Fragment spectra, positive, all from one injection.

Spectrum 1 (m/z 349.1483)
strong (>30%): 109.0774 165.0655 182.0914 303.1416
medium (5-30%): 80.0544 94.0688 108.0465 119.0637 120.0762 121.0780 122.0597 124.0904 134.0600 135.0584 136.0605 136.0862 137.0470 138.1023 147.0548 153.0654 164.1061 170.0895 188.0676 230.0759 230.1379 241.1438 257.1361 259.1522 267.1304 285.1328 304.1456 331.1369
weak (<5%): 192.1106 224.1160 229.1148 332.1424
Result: Likely formula C16H20N4O5 ([M+H]+, ion C16H21N4O5+). Confidence 0.84. Observed at 0.7 min.
Peaks:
- 331.1369 = C16H19N4O4+ (H2O lost)
- 303.1416 = C15H19N4O3+ (CH2O2 lost)
- 285.1328 = C15H17N4O2+ (CH2O2 + H2O lost)
- 267.1304 = C13H19N2O4+ (C3H2N2O lost)
- 230.0759 = C8H12N3O5+ (C8H9N lost)
- 224.1160 = C14H14N3+ (C2H7NO5 lost)
- 182.0914 = C8H12N3O2+ (C8H9NO3 lost)
- 165.0655 = C8H9N2O2+ (C8H12N2O3 lost)
- 164.1061 = C10H14NO+ (C6H7N3O4 lost)
- 153.0654 = C7H9N2O2+ (C9H12N2O3 lost)
- 147.0548 = C8H7N2O+
- 138.1023 = C7H12N3+
- 136.0862 = C7H10N3+
- 136.0605 = C4H10NO4+
- 134.0600 = C8H8NO+
- 122.0597 = C7H8NO+
- 120.0762 = C3H10N3O2+
- 109.0774 = C6H9N2+

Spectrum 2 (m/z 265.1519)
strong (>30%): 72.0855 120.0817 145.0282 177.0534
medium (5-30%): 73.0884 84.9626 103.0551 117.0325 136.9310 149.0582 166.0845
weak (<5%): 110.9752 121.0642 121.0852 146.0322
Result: [M+H]+ of C14H20N2O3, probably Feruloylputrescine, COc1cc(C=CC(=O)NCCCCN)ccc1O. Class: Cinnamic acids and derivatives. Confidence 0.88. Observed at 3.1 min.
Peaks:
- 177.0534 = C10H9O3+ feruloyl acylium
- 166.0845 = C9H12NO2+ (C5H9NO lost)
- 149.0582 = C9H9O2+ (*C=Cc1ccc(O)c(OC)c1)
- 145.0282 = C9H5O2+ (C5H16N2O lost)
- 121.0642 = C8H9O+ (C6H12N2O2 lost)
- 120.0817 = C8H10N+ (C6H11NO3 lost)
- 117.0325 = C8H5O+ (C6H16N2O2 lost)
- 103.0551 = C8H7+ (C6H14N2O3 lost)
Ranked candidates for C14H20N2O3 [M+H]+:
- Feruloylputrescine, COc1cc(C=CC(=O)NCCCCN)ccc1O 0.88
- not listed 0.12

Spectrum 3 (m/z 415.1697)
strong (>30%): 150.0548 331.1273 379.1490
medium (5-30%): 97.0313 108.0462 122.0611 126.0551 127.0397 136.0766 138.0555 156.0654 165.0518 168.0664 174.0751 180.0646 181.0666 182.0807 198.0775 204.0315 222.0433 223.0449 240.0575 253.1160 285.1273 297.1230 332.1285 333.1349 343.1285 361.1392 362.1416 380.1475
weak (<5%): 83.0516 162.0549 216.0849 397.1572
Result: Tentative formulas, best first: C18H27N2O9+ 0.55. If right, neutral C18H26N2O9, [M+H]+. If C18H27N2O9+: fragment formulas: 397.1572 C18H25N2O8+, 379.1490 C18H23N2O7+, 361.1392 C18H21N2O6+, 343.1285 C18H19N2O5+, 331.1273 C17H19N2O5+, 297.1230 C17H17N2O3+, 285.1273 C9H21N2O8+, 253.1160 C12H17N2O4+, 223.0449 C7H11O8+, 216.0849 C9H14NO5+, 198.0775 C9H12NO4+, 182.0807 C9H12NO3+, 180.0646 C9H10NO3+, 174.0751 C7H12NO4+, 168.0664 C8H10NO3+, 165.0518 C4H9N2O5+, 162.0549 C9H8NO2+, 156.0654 C7H10NO3+, 150.0548 C8H8NO2+, 138.0555 C7H8NO2+, 136.0766 C8H10NO+, 127.0397 C6H7O3+, 126.0551 C6H8NO2+, 122.0611 C7H8NO+. Precursor loses 2 H2O to 379.1490, 3 H2O to 361.1392. Observed at 0.7 min.

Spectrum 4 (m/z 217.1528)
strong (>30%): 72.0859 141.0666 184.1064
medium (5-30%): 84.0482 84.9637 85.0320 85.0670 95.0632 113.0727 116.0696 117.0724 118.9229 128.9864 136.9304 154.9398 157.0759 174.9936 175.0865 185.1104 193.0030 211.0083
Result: Best ion formula, uncertain: C10H21N2O3+. A better scan would help confirm this. Much of the strong signal is not assigned to this ion. Observed at 0.6 min.

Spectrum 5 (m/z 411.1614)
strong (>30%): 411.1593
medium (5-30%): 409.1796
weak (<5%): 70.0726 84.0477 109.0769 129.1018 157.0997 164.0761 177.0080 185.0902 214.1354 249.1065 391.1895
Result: Precursor loses C6H10O5 to 249.1065. Low-mass fragments fit 109.0769 C6H9N2+. Observed at 3.5 min.

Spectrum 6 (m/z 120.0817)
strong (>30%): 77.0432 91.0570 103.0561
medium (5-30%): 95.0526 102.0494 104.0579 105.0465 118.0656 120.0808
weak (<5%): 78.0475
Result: Best ion formula, uncertain: C8H10N+. A better scan would help confirm this. Observed at 0.7 min.

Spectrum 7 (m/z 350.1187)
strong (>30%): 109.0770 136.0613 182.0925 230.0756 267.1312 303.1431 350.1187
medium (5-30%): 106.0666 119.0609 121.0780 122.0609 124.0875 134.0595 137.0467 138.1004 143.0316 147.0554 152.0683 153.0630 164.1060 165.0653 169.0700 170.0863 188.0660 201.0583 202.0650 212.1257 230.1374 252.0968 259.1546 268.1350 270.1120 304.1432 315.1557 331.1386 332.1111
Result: Likely formula C15H21NO7 ([M+Na]+, ion C15H21NNaO7+). Class: Carboxylic acids and derivatives. A better scan would help confirm this. Confidence 0.92. Observed at 0.7 min.
Peaks:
- 350.1187 = C15H21NNaO7+ precursor
- 332.1111 = C15H19NNaO6+ (H2O lost)
- 270.1120 = C14H17NNaO3+ (CH4O4 lost)
- 188.0660 = C9H11NNaO2+ (C6H10O5 lost)
- 182.0925 = C11H13NNa+ (C4H8O7 lost)
- 169.0700 = C5H13O6+ (C10H8NNaO lost)
- 152.0683 = C6H11NNaO2+ (C9H10O5 lost)
- 143.0316 = C4H8NaO4+
- 136.0613 = C4H10NO4+
- 134.0595 = C8H8NO+
- 122.0609 = C7H8NO+
- 106.0666 = C7H8N+

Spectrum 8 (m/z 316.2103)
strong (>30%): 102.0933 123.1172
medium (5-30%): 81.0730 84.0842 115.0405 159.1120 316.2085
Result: Best ion formula, uncertain: C16H30NO5+. A better scan would help confirm this. Much of the strong signal is not assigned to this ion. Observed at 3.2 min.

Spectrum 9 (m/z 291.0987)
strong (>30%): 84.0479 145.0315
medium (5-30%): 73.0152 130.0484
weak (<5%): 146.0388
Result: [M+H]+ of C11H18N2O5S, probably Glutamyl-S-allylcysteine, C=CCSCC(NC(=O)CCC(N)C(=O)O)C(=O)O. Class: Carboxylic acids and derivatives. Confidence 0.83. Observed at 1.1 min.
Peaks:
- 145.0315 = C6H9O2S+ (*C(CSCC=C)C(=O)O)
- 130.0484 = C5H8NO3+ (*C(=O)CCC(N)C(=O)O)
Ranked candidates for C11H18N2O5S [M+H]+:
- Glutamyl-S-allylcysteine, C=CCSCC(NC(=O)CCC(N)C(=O)O)C(=O)O 0.83
- not listed 0.17

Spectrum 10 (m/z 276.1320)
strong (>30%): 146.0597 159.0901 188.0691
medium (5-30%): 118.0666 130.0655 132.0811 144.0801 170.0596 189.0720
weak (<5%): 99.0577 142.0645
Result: Likely Alanyl-tryptophan, CC(N)C(=O)NC(Cc1c[nH]c2ccccc12)C(=O)O or a close isomer (C14H17N3O3, [M+H]+). Class: Carboxylic acids and derivatives. Confidence 0.71. Observed at 3.1 min.
Peaks:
- 188.0691 = C11H10NO2+ (C3H8N2O lost)
- 170.0596 = C11H8NO+ (C3H10N2O2 lost)
- 159.0901 = C10H11N2+ (C4H7NO3 lost)
- 146.0597 = C9H8NO+ (C5H10N2O2 lost)
- 144.0801 = C10H10N+ (C4H8N2O3 lost)
- 142.0645 = C10H8N+ (C4H10N2O3 lost)
- 132.0811 = C9H10N+ (C5H8N2O3 lost)
- 130.0655 = C9H8N+ (C5H10N2O3 lost)
- 118.0666 = C8H8N+ (C6H10N2O3 lost)
Ranked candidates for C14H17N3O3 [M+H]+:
- Alanyl-tryptophan, CC(N)C(=O)NC(Cc1c[nH]c2ccccc12)C(=O)O 0.71
- not listed 0.29

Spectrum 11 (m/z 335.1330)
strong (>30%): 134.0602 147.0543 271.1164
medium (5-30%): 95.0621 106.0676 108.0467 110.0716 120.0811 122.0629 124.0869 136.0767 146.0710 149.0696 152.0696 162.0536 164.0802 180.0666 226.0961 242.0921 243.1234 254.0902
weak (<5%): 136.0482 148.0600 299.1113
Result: Likely formula C15H18N4O5 ([M+H]+, ion C15H19N4O5+). Confidence 0.74. Observed at 0.7 min.
Peaks:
- 299.1113 = C15H15N4O3+ (2 H2O lost)
- 271.1164 = C14H15N4O2+ (CH2O2 + H2O lost)
- 254.0902 = C14H12N3O2+ (CH7NO3 lost)
- 242.0921 = C13H12N3O2+ (C2H7NO3 lost)
- 226.0961 = C13H12N3O+ (C2H7NO4 lost)
- 180.0666 = C9H10NO3+ (C6H9N3O2 lost)
- 164.0802 = C8H10N3O+ (C7H9NO4 lost)
- 162.0536 = C9H8NO2+ (C6H11N3O3 lost)
- 152.0696 = C8H10NO2+ (C7H9N3O3 lost)
- 149.0696 = C8H9N2O+ (C7H10N2O4 lost)
- 147.0543 = C8H7N2O+ (C7H12N2O4 lost)
- 146.0710 = C8H8N3+ (C7H11NO5 lost)
- 136.0767 = C8H10NO+ (C7H9N3O4 lost)
- 134.0602 = C8H8NO+
- 124.0869 = C6H10N3+
- 120.0811 = C8H10N+
- 110.0716 = C5H8N3+
- 95.0621 = C5H7N2+

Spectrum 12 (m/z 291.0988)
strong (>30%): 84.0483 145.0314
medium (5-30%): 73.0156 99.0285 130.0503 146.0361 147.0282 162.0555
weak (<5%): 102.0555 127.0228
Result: [M+H]+ of C11H18N2O5S; best candidate, uncertain: CC=CSCC(NC(=O)CCC(N)C(=O)O)C(=O)O. Class: Carboxylic acids and derivatives. Confidence 0.62. Observed at 1.6 min.
Peaks:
- 162.0555 = C9H8NO2+ (C2H11NO3S lost)
- 147.0282 = C5H7O5+ (C6H12N2S lost)
- 145.0314 = C6H9O2S+ (C5H10N2O3 lost)
- 130.0503 = C5H8NO3+ (C6H11NO2S lost)
- 127.0228 = C6H7OS+ (C5H12N2O4 lost)
- 102.0555 = C4H8NO2+ (C7H11NO3S lost)
Ranked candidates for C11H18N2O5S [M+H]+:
- CC=CSCC(NC(=O)CCC(N)C(=O)O)C(=O)O 0.62
- not listed 0.38

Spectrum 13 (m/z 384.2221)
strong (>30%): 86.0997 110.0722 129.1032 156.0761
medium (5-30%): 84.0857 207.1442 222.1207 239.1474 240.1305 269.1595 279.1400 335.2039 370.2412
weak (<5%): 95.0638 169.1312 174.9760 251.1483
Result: Likely formula C17H29N5O5 ([M+H]+, ion C17H30N5O5+). Confidence 0.83. Observed at 3.3 min.
Peaks:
- 269.1595 = C12H21N4O3+ (C5H9NO2 lost)
- 251.1483 = C12H19N4O2+ (C5H11NO3 lost)
- 240.1305 = C6H18N5O5+ (C11H12 lost)
- 207.1442 = C7H19N4O3+ (C10H11NO2 lost)
- 156.0761 = C6H10N3O2+
- 129.1032 = C6H13N2O+
- 110.0722 = C5H8N3+
Ranked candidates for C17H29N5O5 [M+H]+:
- CC(C)CC(NC(=O)C(N)C(C)CO)C(=O)NC(Cc1cnc[nH]1)C(=O)O (in silico) 0.14
- CCC(C)C(NC(=O)C(N)C(C)CO)C(=O)NC(Cc1cnc[nH]1)C(=O)O (in silico) 0.04
- not listed 0.82

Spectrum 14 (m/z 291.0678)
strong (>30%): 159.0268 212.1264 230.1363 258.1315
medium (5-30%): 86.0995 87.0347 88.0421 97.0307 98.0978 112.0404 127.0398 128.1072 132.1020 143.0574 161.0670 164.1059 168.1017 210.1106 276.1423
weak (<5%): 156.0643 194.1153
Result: Ion formula C10H12N4NaO5+; adduct and structure open. Much of the strong signal is not assigned to this ion. Observed at 0.5 min.

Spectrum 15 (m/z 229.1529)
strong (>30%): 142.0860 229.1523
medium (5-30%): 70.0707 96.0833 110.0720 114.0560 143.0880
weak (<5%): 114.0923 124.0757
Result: [M]+ of C11H21N2O3; best candidate, uncertain: Tmap, CC(C(=O)N1CCCC1C(=O)[O-])[N+](C)(C)C. Confidence 0.68. Observed at 0.5 min.
Peaks:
- 229.1523 = C11H21N2O3+ precursor
- 142.0860 = C7H12NO2+ (C4H9NO lost)
- 124.0757 = C7H10NO+ (C4H11NO2 lost)
- 114.0923 = C6H12NO+ (C5H9NO2 lost)
- 114.0560 = C5H8NO2+ (C6H13NO lost)
Ranked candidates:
- Tmap, CC(C(=O)N1CCCC1C(=O)[O-])[N+](C)(C)C as [M]+ 0.68
- C[N+](C)(C)CCC(=O)N1CCCC1C(=O)O as [M]+ (in silico) 0.03
- not listed 0.29

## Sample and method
Source given for the study: food metagenome
Mass spectrometer: maXis
Preparation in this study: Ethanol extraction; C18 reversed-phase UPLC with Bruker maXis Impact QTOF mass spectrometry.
This injection: extract: ethanol; method: C18 RP-UPLC, Bruker maXis Impact QTOF; material: food
Project: ONR - Human Diet - QTOF
Repository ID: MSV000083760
